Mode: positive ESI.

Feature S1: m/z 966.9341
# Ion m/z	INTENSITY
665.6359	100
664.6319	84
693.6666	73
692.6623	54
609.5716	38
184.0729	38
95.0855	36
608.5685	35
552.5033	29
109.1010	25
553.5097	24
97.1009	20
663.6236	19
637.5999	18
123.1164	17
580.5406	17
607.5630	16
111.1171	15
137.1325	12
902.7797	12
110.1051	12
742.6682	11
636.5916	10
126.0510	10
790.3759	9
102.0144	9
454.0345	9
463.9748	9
By mass alone: 137.1325 C10H17+, 123.1164 C9H15+, 111.1171 C8H15+, 109.1010 C8H13+, 97.1009 C7H13+, 95.0855 C7H11+. No confident formula. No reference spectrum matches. tR 73.9 min.

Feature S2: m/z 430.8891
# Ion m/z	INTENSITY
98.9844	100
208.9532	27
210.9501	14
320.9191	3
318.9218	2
Reads as inorganic or metal-containing ion. tR 74.0 min.

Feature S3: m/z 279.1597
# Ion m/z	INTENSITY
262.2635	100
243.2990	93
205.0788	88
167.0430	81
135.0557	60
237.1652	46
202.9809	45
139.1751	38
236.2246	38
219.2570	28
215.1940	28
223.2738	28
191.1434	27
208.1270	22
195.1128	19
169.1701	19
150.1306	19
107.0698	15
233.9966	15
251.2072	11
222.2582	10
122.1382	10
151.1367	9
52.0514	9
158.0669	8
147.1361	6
The ion is C16H23O4+. A better scan would help confirm this. tR 74.0 min.

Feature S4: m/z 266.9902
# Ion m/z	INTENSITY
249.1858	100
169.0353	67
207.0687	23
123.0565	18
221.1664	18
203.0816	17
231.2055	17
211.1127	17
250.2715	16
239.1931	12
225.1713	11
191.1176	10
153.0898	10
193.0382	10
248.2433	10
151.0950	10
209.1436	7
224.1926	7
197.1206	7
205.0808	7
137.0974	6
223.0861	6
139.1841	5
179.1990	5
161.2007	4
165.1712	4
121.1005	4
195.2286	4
Reads as inorganic or metal-containing ion. A better scan would help confirm this. tR 74.1 min.

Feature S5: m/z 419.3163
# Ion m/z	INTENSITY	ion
149.0232	100	C8H5O3+
419.3176	25	C26H43O4+ (precursor)
135.0805	19	C9H11O+
95.0857	7	C7H11+
117.0704	7	C9H9+
401.2359	6
109.1014	5	C8H13+
111.0917	5
362.7366	4
375.3511	4
281.0820	4
168.9695	4
120.8862	4
154.0481	4
129.0060	4
372.3363	3
C26H43O4+; most likely C26H42O4 as [M+H]+. No structure assigned. Likely class: Benzene and substituted derivatives. tR 74.4 min.

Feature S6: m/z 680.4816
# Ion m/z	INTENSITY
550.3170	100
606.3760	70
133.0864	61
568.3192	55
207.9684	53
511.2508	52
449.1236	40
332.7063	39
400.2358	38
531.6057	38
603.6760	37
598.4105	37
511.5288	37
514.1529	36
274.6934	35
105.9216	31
Ion formula probably C42H67NO4P+. Another ion of the same compound would help confirm this. tR 74.4 min.

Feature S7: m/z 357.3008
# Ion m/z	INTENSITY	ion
115.0390	100	C5H7O3+
287.0067	26
272.9135	11
95.0864	9	C7H11+
315.1697	9
274.9668	9
121.1012	9	C9H13+
224.9757	9
332.9354	8
109.1014	8	C8H13+
339.2686	8
232.9529	7
339.2351	7
174.8405	6
317.0095	6
321.0124	6
190.0150	5
C21H41O4+; most likely C21H40O4 as [M+H]+. No structure assigned. Likely class: Fatty Acyls. tR 74.6 min.
Possible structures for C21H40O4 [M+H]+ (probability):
- 5-hexadecoxy-5-oxopentanoic acid, CCCCCCCCCCCCCCCCOC(=O)CCCC(=O)O 0.06
- bis(2-ethylhexyl) pentanedioate, CCCCC(CC)COC(=O)CCCC(=O)OCC(CC)CCCC 0.06
- other 0.88

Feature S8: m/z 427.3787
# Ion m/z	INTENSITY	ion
111.0441	100	C6H7O2+
101.0598	79	C5H9O2+
129.0547	42	C6H9O3+
312.9237	19
185.1178	7	C10H17O3+
95.0860	6	C7H11+
109.1016	6	C8H13+
121.1014	6	C9H13+
139.1119	5	C9H15O+
123.0807	5	C8H11O+
135.0808	4	C9H11O+
398.9392	4
206.9621	4
159.0257	4
366.4098	4
99.1227	4
269.0360	3
149.8141	3
262.2119	3
C26H51O4+; most likely C26H50O4 as [M+H]+. No structure assigned. Likely class: Fatty Acyls. tR 74.7 min.
Possible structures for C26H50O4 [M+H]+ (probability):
- bis(8-methylnonyl) hexanedioate, CC(C)CCCCCCCOC(=O)CCCCC(=O)OCCCCCCCC(C)C 0.21
- didecyl hexanedioate, CCCCCCCCCCOC(=O)CCCCC(=O)OCCCCCCCCCC 0.08
- bis(5-methyl-2-propan-2-ylhexyl) hexanedioate, CC(C)CCC(COC(=O)CCCCC(=O)OCC(CCC(C)C)C(C)C)C(C)C 0.03
- other 0.68

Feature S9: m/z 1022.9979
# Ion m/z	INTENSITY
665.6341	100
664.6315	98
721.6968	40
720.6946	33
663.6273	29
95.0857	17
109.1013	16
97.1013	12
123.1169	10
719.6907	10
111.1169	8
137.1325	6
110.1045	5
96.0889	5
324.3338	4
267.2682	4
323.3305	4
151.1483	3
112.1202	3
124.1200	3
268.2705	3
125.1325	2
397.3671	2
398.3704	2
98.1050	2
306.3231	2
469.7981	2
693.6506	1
The ion is C65H130NO6+. Likely class: Glycerolipids. The selected precursor is its M+2 isotope peak. tR 74.8 min.

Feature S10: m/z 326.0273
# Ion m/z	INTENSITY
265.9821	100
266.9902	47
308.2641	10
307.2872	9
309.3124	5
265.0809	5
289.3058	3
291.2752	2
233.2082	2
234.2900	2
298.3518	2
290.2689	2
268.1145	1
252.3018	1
Reads as inorganic or metal-containing ion. A better scan would help confirm this. tR 75.0 min.

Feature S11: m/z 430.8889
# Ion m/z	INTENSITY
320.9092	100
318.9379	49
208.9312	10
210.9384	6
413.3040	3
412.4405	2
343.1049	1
Reads as inorganic or metal-containing ion. A better scan would help confirm this. tR 75.1 min.

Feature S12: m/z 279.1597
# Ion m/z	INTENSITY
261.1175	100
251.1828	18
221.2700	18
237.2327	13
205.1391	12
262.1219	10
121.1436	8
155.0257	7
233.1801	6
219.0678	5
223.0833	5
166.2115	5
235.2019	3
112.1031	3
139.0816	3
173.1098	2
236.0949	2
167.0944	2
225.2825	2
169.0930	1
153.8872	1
The ion is C16H23O4+. A better scan would help confirm this. Some main peaks are unassigned, so the spectrum may be mixed. tR 75.1 min.

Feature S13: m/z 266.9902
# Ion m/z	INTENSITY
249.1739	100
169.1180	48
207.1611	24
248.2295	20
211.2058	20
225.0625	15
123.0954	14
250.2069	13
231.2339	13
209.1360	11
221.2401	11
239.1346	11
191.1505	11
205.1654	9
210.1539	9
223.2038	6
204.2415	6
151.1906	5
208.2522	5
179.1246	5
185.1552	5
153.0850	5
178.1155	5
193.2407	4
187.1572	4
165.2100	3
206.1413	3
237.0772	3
Reads as inorganic or metal-containing ion. A better scan would help confirm this. tR 75.2 min.

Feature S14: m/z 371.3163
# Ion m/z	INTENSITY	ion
195.0358	100
111.0441	74	C6H7O2+
129.0546	56	C6H9O3+
101.0598	42	C5H9O2+
116.9681	33
285.0095	18
147.0651	13	C6H11O4+
133.0862	12
268.9501	8
106.0863	6
138.9928	6
355.0695	5
353.2843	4
109.1005	4	C8H13+
149.1325	3
209.9747	3
306.7001	3
256.0050	3
99.0063	3
The ion is C22H43O4+. Likely class: Fatty Acyls. tR 75.3 min.

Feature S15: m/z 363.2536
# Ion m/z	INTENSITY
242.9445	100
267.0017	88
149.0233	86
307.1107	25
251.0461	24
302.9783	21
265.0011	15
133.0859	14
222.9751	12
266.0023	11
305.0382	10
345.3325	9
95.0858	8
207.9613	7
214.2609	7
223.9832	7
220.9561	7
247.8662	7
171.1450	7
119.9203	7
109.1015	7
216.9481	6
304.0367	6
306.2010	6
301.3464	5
Ion formula probably C22H35O4+. tR 75.4 min.

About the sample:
Organism or sample type: Homo sapiens
Acquired on: LTQ Orbitrap Velos
Study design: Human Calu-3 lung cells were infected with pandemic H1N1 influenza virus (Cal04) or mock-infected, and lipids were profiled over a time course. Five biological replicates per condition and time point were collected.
Treatment: mock infection
Strain: Calu-3
Method: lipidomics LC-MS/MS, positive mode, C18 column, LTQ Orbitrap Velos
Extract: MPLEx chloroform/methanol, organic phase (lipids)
Time: 0 h
Material: cultured lung cells, lipid extract
Dataset: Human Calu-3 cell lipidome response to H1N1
Keywords: omics, lipidomics, H7N9
